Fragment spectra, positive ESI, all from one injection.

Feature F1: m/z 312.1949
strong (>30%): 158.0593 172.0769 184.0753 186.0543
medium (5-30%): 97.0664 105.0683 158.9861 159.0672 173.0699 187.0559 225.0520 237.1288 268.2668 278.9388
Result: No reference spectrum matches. Ranked ion formulas (unconfirmed): C20H26NO2+ (41% of fragment height). If right, neutral C20H25NO2, [M+H]+. Under C20H26NO2+: fragments: 237.1288 C17H17O+, 186.0543 C11H8NO2+, 184.0753 C12H10NO+, 158.0593 C10H8NO+. RT 381 s.

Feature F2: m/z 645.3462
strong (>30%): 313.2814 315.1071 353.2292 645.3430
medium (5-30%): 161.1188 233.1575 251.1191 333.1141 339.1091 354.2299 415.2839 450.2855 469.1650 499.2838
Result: Ion formula probably C30H54NaO13+. This scan alone may not settle the call. RT 382 s.

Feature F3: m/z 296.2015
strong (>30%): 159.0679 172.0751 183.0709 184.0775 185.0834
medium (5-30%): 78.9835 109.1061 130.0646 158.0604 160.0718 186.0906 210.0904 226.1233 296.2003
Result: Ion formula probably C20H26NO+. RT 385 s.

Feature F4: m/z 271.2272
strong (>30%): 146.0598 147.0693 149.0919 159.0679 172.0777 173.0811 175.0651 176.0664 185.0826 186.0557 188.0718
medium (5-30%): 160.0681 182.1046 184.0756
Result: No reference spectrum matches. No formula scored well. RT 416 s.

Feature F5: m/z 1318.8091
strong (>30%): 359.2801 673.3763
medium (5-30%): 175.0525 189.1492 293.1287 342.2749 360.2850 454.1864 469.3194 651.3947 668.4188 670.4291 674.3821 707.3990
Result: Ion formula probably C64H120NO26+. Another ion of the same compound would help confirm this. Much of the strong signal is not assigned to this ion. RT 422 s.

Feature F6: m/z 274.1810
strong (>30%): 146.0643 175.0636 [C10H9NO2+•] 274.1810 [precursor]
medium (5-30%): 133.0552 147.0686 [C9H9NO+•] 159.0668 [C10H9NO+•] 160.0747 [C10H10NO+] 167.0745 172.0742 [C11H10NO+] 186.0534 188.0708 [C11H10NO2+ (C6H14 lost)] 189.0710 219.0808 272.2090
Result: Likely formula C17H23NO2 ([M+H]+, ion C17H24NO2+). RT 436 s.

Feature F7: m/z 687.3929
strong (>30%): 315.1077 [C14H19O8+] 687.3941 [precursor]
medium (5-30%): 333.1141 395.2801 [C23H39O5+] 503.2472 541.3353
weak (<5%): 342.2494 396.2779 403.1903 [C17H32NaO9+] 503.3307 [C28H48NaO6+] 504.2522 517.2614 542.3337 683.4503
Result: Ion formula probably C33H60NaO13+. RT 440 s.

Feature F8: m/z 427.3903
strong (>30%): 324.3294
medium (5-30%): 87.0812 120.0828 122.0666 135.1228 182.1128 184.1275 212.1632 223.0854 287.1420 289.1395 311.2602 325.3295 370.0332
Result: Composition C25H51N2O3+; not identified further. This scan alone may not settle the call. Much of the strong signal is not assigned to this ion. RT 441 s.

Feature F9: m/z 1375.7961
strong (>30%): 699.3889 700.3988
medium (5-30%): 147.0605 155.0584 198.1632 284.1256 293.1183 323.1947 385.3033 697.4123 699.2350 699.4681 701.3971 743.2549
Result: Ion formula probably C68H120NaO26+. Another ion of the same compound would help confirm this. Much of the strong signal is not assigned to this ion. RT 445 s.

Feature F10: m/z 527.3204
strong (>30%): 211.1302 [C10H20NaO3+] 357.1894 381.2601 [C20H38NaO5+] 527.3187 [precursor]
medium (5-30%): 153.1262 [C10H17O+] 169.0465 [C6H10NaO4+] 187.0607 [C8H11O5+] 212.1336 213.1334 249.1801 301.1442 358.1951 382.2653 383.2679
Result: [M+Na]+ of C26H48O9; probably Rha-C10-C10, CCCCCCCC(CC(=O)O)OC(=O)CC(CCCCCCC)OC1OC(C)C(O)C(O)C1O or a near isomer. Likely class: Fatty Acyls. RT 449 s.
Chance of each structure for C26H48O9 [M+Na]+: Rha-C10-C10, CCCCCCCC(CC(=O)O)OC(=O)CC(CCCCCCC)OC1OC(C)C(O)C(O)C1O (0.77); none of these (0.23)

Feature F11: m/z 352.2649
strong (>30%): 172.0766 [C11H10NO+] 352.2639 [precursor]
medium (5-30%): 82.0655 [C5H8N+] 159.0693 173.0801 174.0912 [C11H12NO+] 181.1027 185.0908 186.0917 [C12H12NO+] 198.0888 214.1289 242.1558 254.1518 [C17H20NO+ (C7H14 lost)] 268.1671 [C18H22NO+ (C6H12 lost)]
Result: Likely formula C24H33NO ([M+H]+, ion C24H34NO+). Likely class: Quinolines and derivatives. RT 453 s.
Chance of each structure for C24H33NO [M+H]+: 2-pentadeca-6,9-dienyl-1H-quinolin-4-one, CCCCCC=CCC=CCCCCCc1cc(=O)c2ccccc2[nH]1 (0.38); none of these (0.62)

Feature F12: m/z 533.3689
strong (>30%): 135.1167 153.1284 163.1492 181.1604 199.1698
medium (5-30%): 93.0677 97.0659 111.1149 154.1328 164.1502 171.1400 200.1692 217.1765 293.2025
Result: [M+H]+ of C28H52O9; a weak lead is CCCCCCCCCC(CC(=O)OC(CCCCCCC)CC(=O)O)OC1OC(C)C(O)C(O)C1O or something close to it. RT 461 s.

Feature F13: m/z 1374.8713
strong (>30%): 293.1228 [C12H21O8+] 387.3094 [C22H43O5+] 701.4066 702.4125
medium (5-30%): 101.0587 [C5H9O2+] 129.0599 199.1714 217.1827 [C15H23N+•] 388.3156 389.3180 [C29H41+] 498.3482 [C35H46O2+•] 532.3631 697.4739 701.9800
Result: Ion formula probably C68H128NO26+. Another ion of the same compound would help confirm this. RT 463 s.

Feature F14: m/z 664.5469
strong (>30%): 321.2389 366.2979 [C22H40NO3+]
medium (5-30%): 177.1283 [C12H17O+] 292.2096 [C14H30NO5+] 322.2474 [C20H34O3+•] 323.2618 345.2242 [C18H33O6+] 353.1534 357.9735 363.2754 [C19H39O6+] 365.1624 367.2984 380.8632 390.2931
Result: Ion formula probably C40H74NO6+. This scan alone may not settle the call. RT 468 s.

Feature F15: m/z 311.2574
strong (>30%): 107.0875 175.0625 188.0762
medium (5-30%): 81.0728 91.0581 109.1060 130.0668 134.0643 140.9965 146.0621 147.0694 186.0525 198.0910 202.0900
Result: Ion formula probably C19H35O3+. The call may need more than this one scan. Much of the strong signal is not assigned to this ion. RT 476 s.

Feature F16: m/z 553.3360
strong (>30%): 211.1300 [C10H20NaO3+] 357.1884 407.2766 [C22H40NaO5+] 553.3342 [precursor]
medium (5-30%): 169.0490 [C8H9O4+] 169.0716 [C5H13O6+] 187.0590 [C8H11O5+] 212.1331 288.1928 294.3206 327.1897 358.1921 407.3817 408.2758
Result: Likely formula C28H50O9 ([M+Na]+, ion C28H50NaO9+). Likely class: Fatty Acyls. This scan alone may not settle the call. RT 477 s.
Chance of each structure for C28H50O9 [M+Na]+: CCCCC=CCCCC(CC(=O)OC(CCCCCCC)CC(=O)O)OC1OC(C)C(O)C(O)C1O (0.17); CCCCCCCC=CC(CC(=O)O)OC(=O)CC(CCCCCCC)OC1OC(C)C(O)C(O)C1O (in silico) (0.14); none of these (0.69)

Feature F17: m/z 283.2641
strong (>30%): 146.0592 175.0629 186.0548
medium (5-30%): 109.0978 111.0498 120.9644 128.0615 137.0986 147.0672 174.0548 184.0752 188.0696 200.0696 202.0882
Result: Ion formula probably C18H35O2+. This scan alone may not settle the call. Much of the strong signal is not assigned to this ion. RT 493 s.

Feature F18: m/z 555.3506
strong (>30%): 211.1299 [C10H20NaO3+] 409.2918 [C22H42NaO5+] 555.3500 [precursor]
medium (5-30%): 169.0424 187.0566 [C6H12NaO5+] 239.1627 286.1776 357.1865 [C16H30NaO7+] 358.1897 385.2202 410.2937
weak (<5%): 301.1421 359.1819 386.2183
Result: [M+Na]+ of C28H52O9; a weak lead is CCCCCCCCCC(CC(=O)O)OC(=O)CC(CCCCCCC)OC1OC(C)C(O)C(O)C1O or something close to it. Likely class: Fatty Acyls. RT 495 s.
Chance of each structure for C28H52O9 [M+Na]+: CCCCCCCCCC(CC(=O)O)OC(=O)CC(CCCCCCC)OC1OC(C)C(O)C(O)C1O (0.40); CCCCCCCCCC(CC(=O)OC(CCCCCCC)CC(=O)O)OC1OC(C)C(O)C(O)C1O (0.15); none of these (0.45)

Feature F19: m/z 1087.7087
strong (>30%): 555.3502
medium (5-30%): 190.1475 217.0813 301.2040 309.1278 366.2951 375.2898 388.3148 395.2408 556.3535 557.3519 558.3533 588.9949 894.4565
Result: Ion formula probably C56H104NaO18+. This scan alone may not settle the call. Much of the strong signal is not assigned to this ion. RT 498 s.

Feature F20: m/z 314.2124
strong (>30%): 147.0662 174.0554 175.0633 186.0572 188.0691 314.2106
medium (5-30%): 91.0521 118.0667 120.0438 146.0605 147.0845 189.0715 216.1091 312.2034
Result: Composition C20H28NO2+; not identified further. Much of the strong signal is not assigned to this ion. RT 510 s.

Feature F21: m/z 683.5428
strong (>30%): 351.2531 [C21H35O4+] 353.2665
medium (5-30%): 83.0609 158.9638 226.0285 269.7962 345.2792 [C23H37O2+] 350.2779 351.0205 352.2581 354.2664 355.2227 503.0592 520.4518
Result: Ion formula probably C38H76NaO8+. This scan alone may not settle the call. RT 514 s.

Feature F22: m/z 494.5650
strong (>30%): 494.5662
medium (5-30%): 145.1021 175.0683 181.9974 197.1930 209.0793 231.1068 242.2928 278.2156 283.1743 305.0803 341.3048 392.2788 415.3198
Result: Ion formula probably C34H72N+. This scan alone may not settle the call. RT 515 s.

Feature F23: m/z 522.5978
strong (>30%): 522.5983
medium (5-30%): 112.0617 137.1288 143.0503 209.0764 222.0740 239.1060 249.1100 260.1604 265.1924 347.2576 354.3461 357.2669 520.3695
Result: Ion formula probably C36H76N+. Much of the strong signal is not assigned to this ion. RT 519 s.

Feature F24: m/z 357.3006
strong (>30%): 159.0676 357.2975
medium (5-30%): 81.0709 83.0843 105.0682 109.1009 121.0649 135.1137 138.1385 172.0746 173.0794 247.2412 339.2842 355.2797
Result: Ion formula probably C21H41O4+. RT 521 s.

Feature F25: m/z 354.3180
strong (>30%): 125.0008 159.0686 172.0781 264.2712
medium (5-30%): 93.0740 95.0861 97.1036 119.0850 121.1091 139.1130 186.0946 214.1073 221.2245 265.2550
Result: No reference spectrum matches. No formula scored well. Small ions: 119.0850 C9H11+, 95.0861 C7H11+. RT 522 s.

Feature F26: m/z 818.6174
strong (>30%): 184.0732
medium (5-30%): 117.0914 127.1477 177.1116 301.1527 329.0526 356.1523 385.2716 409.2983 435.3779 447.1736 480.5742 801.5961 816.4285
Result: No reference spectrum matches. No formula scored well. Small ions: 127.1477 C9H19+, 117.0914 C6H13O2+. RT 526 s.

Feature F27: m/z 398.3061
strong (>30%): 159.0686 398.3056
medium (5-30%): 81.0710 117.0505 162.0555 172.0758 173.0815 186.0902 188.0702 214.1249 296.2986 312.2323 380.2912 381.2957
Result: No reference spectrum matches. Ranked ion formulas (unconfirmed): C26H40NO2+ (53% of fragment height). Under C26H40NO2+: assigned ions: 380.2912 C26H38NO+, 312.2323 C21H30NO+, 188.0702 C11H10NO2+, 186.0902 C12H12NO+, 172.0758 C11H10NO+, 162.0555 C9H8NO2+, 81.0710 C6H9+. RT 527 s.

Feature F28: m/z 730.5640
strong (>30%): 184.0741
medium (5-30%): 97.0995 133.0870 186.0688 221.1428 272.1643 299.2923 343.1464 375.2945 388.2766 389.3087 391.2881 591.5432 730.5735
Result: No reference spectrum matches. No formula scored well. RT 530 s.

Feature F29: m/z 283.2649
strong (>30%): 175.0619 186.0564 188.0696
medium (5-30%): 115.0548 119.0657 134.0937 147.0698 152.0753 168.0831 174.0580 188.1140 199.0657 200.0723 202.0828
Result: Ion formula probably C18H35O2+. This scan alone may not settle the call. Much of the strong signal is not assigned to this ion. RT 535 s.

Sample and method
Organism or sample type: Pseudomonas aeruginosa
Acquired on: maXis
Study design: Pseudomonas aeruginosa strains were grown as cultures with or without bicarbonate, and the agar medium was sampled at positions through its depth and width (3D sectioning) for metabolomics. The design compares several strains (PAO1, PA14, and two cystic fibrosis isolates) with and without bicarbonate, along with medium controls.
Sample: treatment: bicarbonate; strain: PAO1
Dataset: Bicarbonate and Pseudomonas 3D
Keywords: 3D Microbial culture
Accession: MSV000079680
